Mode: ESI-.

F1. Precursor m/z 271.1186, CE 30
59.0139	52	C2H3O2-
183.1033	31	C10H15O3- loss of C3H4O3
213.1495	29
227.1302	28
271.1186	100	C13H19O6- (precursor)
Which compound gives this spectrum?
Best ion formula, uncertain: C13H19O6-. This scan alone may not settle the call. Estimated probability 0.85. Observed at 978 s.

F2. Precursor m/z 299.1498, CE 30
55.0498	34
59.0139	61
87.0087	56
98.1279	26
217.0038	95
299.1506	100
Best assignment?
Composition C15H23O6-; not identified further. This scan alone may not settle the call. The spectrum may be mixed. Observed at 978 s.

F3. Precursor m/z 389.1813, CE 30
59.0138	100	C2H3O2-
369.2820	5
What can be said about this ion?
Best ion formula, uncertain: C18H29O9-. Estimated probability 0.67. The spectrum may be mixed. Observed at 978 s.

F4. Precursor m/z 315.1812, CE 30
59.0137	100	C2H3O2-
71.0504	17	C4H7O-
74.9948	17
87.0090	28	C3H3O3-
123.1343	20
185.9589	18
315.1842	42	C16H27O6- (precursor)
What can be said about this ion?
Best ion formula, uncertain: C16H27O6-. Estimated probability 0.69. The spectrum may be mixed. Observed at 977 s.

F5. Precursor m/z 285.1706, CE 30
59.0138	100	C2H3O2-
87.0085	27	C3H3O3-
121.0299	40	C7H5O2-
261.2555	22
285.1708	38	C15H25O5- (precursor)
Best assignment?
Best ion formula, uncertain: C15H25O5-. Estimated probability 0.90. The spectrum may be mixed. Observed at 978 s.

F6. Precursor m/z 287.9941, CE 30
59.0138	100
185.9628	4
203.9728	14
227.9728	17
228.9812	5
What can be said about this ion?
Tentative formulas, best first: C8H8N3O5P2-, score 0.61. Top candidate: [M-H]- of C8H9N3O5P2. If C8H8N3O5P2-: fragment formulas: 227.9728 C6H4N3O3P2-, 203.9728 C4H4N3O3P2-, 59.0138 C2H3O2-. Precursor loses C2H4O2 to 227.9728. Observed at 977 s.

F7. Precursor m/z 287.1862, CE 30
59.0138	100	C2H3O2-
203.9728	10
227.9728	14
Annotation?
Best ion formula, uncertain: C15H27O5-. This ion alone may not settle the call. Estimated probability 0.88. The spectrum may be mixed. Observed at 977 s.

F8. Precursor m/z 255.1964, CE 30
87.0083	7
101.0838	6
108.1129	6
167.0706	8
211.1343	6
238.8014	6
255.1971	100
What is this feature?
Best ion formula, uncertain: C15H27O3-. This scan alone may not settle the call. The spectrum may be mixed. Observed at 978 s.

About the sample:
Source: Caenorhabditis elegans
Mass spectrometer: Thermo Orbitrap ID-X Tribrid
Sample metadata: method: negative mode lipidomics, C18; time: day 1 adult; material: whole worms (day 1 adults); genotype: osm-8(dr170) mutant; medium: NGM plates with OP50, 51 mM NaCl; chromatography: Reversed phase; Thermo Accucore Vanquish C18+ UHPLC (100 x 2.1mm, 1.5um)
Project: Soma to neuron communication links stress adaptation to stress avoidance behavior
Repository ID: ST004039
